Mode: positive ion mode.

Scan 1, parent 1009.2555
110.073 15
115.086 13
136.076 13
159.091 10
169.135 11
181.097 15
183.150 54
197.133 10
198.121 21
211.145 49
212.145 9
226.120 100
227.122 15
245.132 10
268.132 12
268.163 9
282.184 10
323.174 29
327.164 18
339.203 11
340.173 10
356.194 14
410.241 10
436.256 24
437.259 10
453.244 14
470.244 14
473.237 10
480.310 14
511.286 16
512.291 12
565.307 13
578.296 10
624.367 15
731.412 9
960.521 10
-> Low-mass fragments fit 115.086 C5H11N2O+. No formula scored well. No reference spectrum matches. It comes off at 5.2 min.

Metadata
Species: Homo sapiens
Instrument: maXis
Method: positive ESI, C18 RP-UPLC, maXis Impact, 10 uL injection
Clinical group: healthy
Extract: methanol-water (4:1)
Material: breast milk
Accession: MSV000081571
